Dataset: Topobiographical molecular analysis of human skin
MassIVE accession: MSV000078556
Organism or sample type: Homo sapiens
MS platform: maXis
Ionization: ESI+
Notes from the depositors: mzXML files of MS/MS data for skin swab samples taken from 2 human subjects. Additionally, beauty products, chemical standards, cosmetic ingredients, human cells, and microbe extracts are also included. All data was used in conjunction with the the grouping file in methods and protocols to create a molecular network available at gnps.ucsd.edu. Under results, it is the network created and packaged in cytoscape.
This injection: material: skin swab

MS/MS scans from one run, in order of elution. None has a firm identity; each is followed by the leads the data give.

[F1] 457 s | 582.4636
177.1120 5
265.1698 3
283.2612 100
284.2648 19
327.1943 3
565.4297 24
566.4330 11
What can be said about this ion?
[M+NH4]+ of C30H60O9; probably CCCCCCCCCCCCCCCC(=O)OCCOCCOCCOCCOCCOCCOCCO or a near isomer. Class: Fatty Acyls.
Structure candidates for C30H60O9 [M+NH4]+, most likely first: CCCCCCCCCCCCCCCC(=O)OCCOCCOCCOCCOCCOCCOCCO: 71% | none of these: 29%
Annotated peaks: 177.1120 C8H17O4+ | 283.2612 C18H35O2+ | 565.4297 C30H61O9+ loss of NH3

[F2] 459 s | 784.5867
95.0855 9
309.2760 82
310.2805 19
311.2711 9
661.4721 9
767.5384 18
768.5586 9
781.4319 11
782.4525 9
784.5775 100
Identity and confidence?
Tentative composition C44H83NO8P+.
Annotated peaks: 95.0855 C7H11+ | 309.2760 C20H37O2+ | 311.2711 C23H35+ | 661.4721 C36H70O8P+ | 784.5775 C44H83NO8P+ precursor

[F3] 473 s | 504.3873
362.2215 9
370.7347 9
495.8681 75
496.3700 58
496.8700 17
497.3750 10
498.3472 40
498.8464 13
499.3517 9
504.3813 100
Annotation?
Tentative composition C27H54NO7+. A better scan would help confirm this. Some main peaks are unassigned, so the spectrum may be mixed.

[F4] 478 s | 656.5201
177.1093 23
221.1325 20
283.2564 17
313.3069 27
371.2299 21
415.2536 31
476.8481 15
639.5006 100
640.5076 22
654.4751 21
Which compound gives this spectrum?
Tentative composition C34H72NO10+. The selected precursor is its M+2 isotope peak.

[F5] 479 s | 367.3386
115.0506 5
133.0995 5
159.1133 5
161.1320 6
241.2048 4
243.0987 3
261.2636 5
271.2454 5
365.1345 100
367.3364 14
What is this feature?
Tentative composition C27H43+. A better scan would help confirm this. Some main peaks are unassigned, so the spectrum may be mixed.

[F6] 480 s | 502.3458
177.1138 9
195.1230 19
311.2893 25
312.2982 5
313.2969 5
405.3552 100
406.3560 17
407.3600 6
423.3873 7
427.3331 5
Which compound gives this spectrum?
Tentative composition C23H52NO8S+.
Structure candidates for C23H48O8S [M+NH4]+, most likely first: CCCCCCCCCCCCCCCOCCOCCOCCOCCOS(=O)(=O)O: 53% | none of these: 47%
Annotated peaks: 195.1230 C8H19O5+ | 311.2893 C20H39O2+ | 405.3552 C23H49O5+ loss of H3NO3S

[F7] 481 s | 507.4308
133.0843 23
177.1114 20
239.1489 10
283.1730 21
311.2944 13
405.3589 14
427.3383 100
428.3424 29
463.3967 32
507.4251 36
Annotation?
Tentative composition C28H59O7+.
Structure candidates for C28H58O7 [M+H]+, most likely first: CCCCCCCCCCCCCCCCOCCOCCOCCOCCOCCOCCO: 37% | none of these: 63%
Annotated peaks: 239.1489 C10H23O6+ | 283.1730 C12H27O7+ | 405.3589 C23H49O5+ | 427.3383 C25H47O5+ loss of C3H12O2 | 463.3967 C26H55O6+ loss of C2H4O | 507.4251 C28H59O7+ precursor

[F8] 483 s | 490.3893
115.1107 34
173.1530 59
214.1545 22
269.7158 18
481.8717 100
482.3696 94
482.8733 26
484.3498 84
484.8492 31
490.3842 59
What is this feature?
Tentative composition C30H52NO4+. A better scan would help confirm this. Some main peaks are unassigned, so the spectrum may be mixed.

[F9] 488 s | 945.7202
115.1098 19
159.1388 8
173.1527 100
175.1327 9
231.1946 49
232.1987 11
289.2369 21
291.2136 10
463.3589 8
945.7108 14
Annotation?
Tentative composition C49H101O16+.
Structure candidates for C49H100O16 [M+H]+, most likely first: CCCCOC(C)COC(C)COC(C)COC(C)COC(C)COC(C)COC(C)COC(C)COC(C)COC(C)COC(C)COC(C)COC(C)COC(C)COC(C)CO: 11% | CCCCOCC(C)OCC(C)OCC(C)OCC(C)OCC(C)OCC(C)OCC(C)OCC(C)OCC(C)OCC(C)OCC(C)OCC(C)OCC(C)OCC(C)OCC(C)O (in silico): 7% | CC(C)COC(C)COC(C)COC(C)COC(C)COC(C)COC(C)COC(C)COC(C)COC(C)COC(C)COC(C)COC(C)COC(C)COC(C)COC(C)CO: 6% | none of these: 76%
Annotated peaks: 115.1098 C7H15O+ | 159.1388 C9H19O2+ | 173.1527 C10H21O2+ | 175.1327 C9H19O3+ | 231.1946 C13H27O3+ | 289.2369 C16H33O4+ | 291.2136 C15H31O5+ | 945.7108 C49H101O16+ precursor

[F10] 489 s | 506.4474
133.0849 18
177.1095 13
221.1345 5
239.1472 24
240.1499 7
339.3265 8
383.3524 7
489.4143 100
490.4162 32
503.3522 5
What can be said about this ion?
Tentatively CCCCCCCCC=CCCCCCCCCOCCOCCOCCOCCOCCO or a related isomer (C28H56O6, [M+NH4]+).
Structure candidates for C28H56O6 [M+NH4]+, most likely first: CCCCCCCCC=CCCCCCCCCOCCOCCOCCOCCOCCO: 57% | none of these: 43%
Annotated peaks: 221.1345 C10H21O5+ | 239.1472 C10H23O6+ | 489.4143 C28H57O6+ loss of NH3

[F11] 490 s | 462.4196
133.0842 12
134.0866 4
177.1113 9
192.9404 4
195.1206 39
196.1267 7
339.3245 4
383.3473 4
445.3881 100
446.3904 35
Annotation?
Tentatively 2-[2-[2-(2-octadec-9-enoxyethoxy)ethoxy]ethoxy]ethanol, CCCCCCCCC=CCCCCCCCCOCCOCCOCCOCCO or a related isomer (C26H52O5, [M+NH4]+). Class: Organooxygen compounds.
Structure candidates for C26H52O5 [M+NH4]+, most likely first: 2-[2-[2-(2-octadec-9-enoxyethoxy)ethoxy]ethoxy]ethanol, CCCCCCCCC=CCCCCCCCCOCCOCCOCCOCCO: 64% | none of these: 36%
Annotated peaks: 195.1206 C8H19O5+ | 383.3473 C24H47O3+ loss of C2H9NO2 | 445.3881 C26H53O5+ loss of NH3

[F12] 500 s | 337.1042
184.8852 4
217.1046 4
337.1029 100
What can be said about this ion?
The ion is C18H18NaO5+. This ion alone may not settle the call.

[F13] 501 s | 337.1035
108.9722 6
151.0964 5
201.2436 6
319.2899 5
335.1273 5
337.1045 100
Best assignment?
The ion is C18H18NaO5+. This ion alone may not settle the call.

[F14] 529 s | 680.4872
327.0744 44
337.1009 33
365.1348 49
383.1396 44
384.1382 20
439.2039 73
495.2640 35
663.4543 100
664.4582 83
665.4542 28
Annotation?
Tentative composition C42H67NO4P+.
Annotated peaks: 327.0744 C18H16O4P+ | 383.1396 C22H24O4P+ | 384.1382 C21H23NO4P+ | 439.2039 C26H32O4P+ | 495.2640 C30H40O4P+ | 663.4543 C42H64O4P+ loss of NH3

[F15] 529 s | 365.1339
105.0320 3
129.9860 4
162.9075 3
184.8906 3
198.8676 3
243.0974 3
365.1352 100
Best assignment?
Tentative composition C20H22NaO5+. A better scan would help confirm this.
